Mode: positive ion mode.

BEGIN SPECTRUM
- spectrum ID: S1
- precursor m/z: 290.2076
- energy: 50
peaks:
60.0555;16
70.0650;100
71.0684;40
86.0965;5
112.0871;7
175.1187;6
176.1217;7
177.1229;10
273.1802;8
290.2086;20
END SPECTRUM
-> By mass alone: 112.0871 C5H10N3+, 70.0650 C4H8N+. Often a marker: 70.0650 (proline immonium); isomers are possible. The spectrum may be mixed. RT = 638 s

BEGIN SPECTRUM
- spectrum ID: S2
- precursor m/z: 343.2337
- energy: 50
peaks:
70.0650;54 = C4H8N+
72.0807;12 = C4H10N+
84.0807;97 = C5H10N+
116.0707;20 = C5H10NO2+
127.0869;10 = C6H11N2O+
129.1021;100 = C6H13N2O+
312.3085;6
END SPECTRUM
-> Tentatively Lys-Val-Pro, CC(C)C(NC(=O)C(N)CCCCN)C(=O)N1CCCC1C(=O)O or a related isomer (C16H30N4O4, [M+H]+). Class: Carboxylic acids and derivatives. RT = 637 s.
Possible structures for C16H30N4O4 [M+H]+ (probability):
- Lys-Val-Pro, CC(C)C(NC(=O)C(N)CCCCN)C(=O)N1CCCC1C(=O)O: 0.38
- Val-Lys-Pro, CC(C)C(N)C(=O)NC(CCCCN)C(=O)N1CCCC1C(=O)O: 0.03
- not listed: 0.59

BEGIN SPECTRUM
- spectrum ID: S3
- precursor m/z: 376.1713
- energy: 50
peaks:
56.0494;41 = C3H6N+
60.9735;34
72.0808;79 = C4H10N+
84.0445;88 = C4H6NO+
86.0965;100 = C5H12N+
163.8666;33
304.3727;37
END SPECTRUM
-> Tentative composition C15H26N3O8+. RT = 638 s

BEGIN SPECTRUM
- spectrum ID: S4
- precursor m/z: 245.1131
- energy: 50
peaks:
70.0650;100 = C4H8N+
84.0444;2
86.0964;40 = C5H12N+
END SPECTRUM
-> Tentative composition C10H17N2O5+. Class: Carboxylic acids and derivatives. RT = 637 s.
Possible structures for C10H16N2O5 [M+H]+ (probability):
- Prolylglutamic acid, O=C(O)CCC(NC(=O)C1CCCN1)C(=O)O: 0.13
- Glu-Pro, NC(CCC(=O)O)C(=O)N1CCCC1C(=O)O: 0.03
- not listed: 0.84

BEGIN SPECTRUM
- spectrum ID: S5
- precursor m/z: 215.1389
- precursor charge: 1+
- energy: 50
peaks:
70.0651;100 = C4H8N+
72.0808;3
215.1400;2 = C10H19N2O3+ precursor
END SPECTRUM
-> [M+H]+ of C10H18N2O3; probably H-Pro-Val-OH, CC(C)C(NC(=O)C1CCCN1)C(=O)O or a near isomer. Class: Carboxylic acids and derivatives. RT = 637 s.
Possible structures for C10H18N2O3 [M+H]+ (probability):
- H-Pro-Val-OH, CC(C)C(NC(=O)C1CCCN1)C(=O)O: 0.78
- not listed: 0.22

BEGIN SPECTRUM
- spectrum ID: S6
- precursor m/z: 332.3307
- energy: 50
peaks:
58.0650;23 = C3H8N+
70.0651;10 = C4H8N+
84.0806;100 = C5H10N+
85.0840;46
86.0963;12 = C5H12N+
91.0541;62 = C7H7+
129.1022;31
130.1060;18
240.2683;16 = C16H34N+ (loss of C7H8)
332.3307;18 = C23H42N+ precursor
END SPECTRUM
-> [M]+ of C23H42N; probably Benzyl-dimethyl-tetradecylammonium, CCCCCCCCCCCCCC[N+](C)(C)Cc1ccccc1 or a near isomer. Class: Benzene and substituted derivatives. The spectrum may be mixed. RT = 637 s.
Possible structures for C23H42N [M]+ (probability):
- Benzyl-dimethyl-tetradecylammonium, CCCCCCCCCCCCCC[N+](C)(C)Cc1ccccc1: 0.87
- not listed: 0.13

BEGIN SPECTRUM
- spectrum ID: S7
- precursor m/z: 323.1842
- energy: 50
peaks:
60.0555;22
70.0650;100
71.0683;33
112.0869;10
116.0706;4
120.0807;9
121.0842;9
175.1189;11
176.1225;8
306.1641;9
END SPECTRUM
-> By mass alone: 120.0807 C8H10N+, 112.0869 C5H10N3+, 70.0650 C4H8N+. Often a marker: 70.0650 (proline immonium); isomers are possible. The spectrum may be mixed. RT = 638 s

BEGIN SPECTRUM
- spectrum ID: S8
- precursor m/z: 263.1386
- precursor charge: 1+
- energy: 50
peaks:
70.0650;100 = C4H8N+
86.0969;4 = C5H12N+
104.0529;3
115.8630;3
162.0374;4
237.0469;3
END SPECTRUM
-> Likely formula C14H18N2O3 ([M+H]+, ion C14H19N2O3+). A better scan would help confirm this. RT = 638 s

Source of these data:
Source: Escherichia coli
Acquired on: Thermo Orbitrap Exploris 240
Sample metadata: time: 0 h; dose: 4x MIC; material: culture supernatant; strain: clinical isolate
Data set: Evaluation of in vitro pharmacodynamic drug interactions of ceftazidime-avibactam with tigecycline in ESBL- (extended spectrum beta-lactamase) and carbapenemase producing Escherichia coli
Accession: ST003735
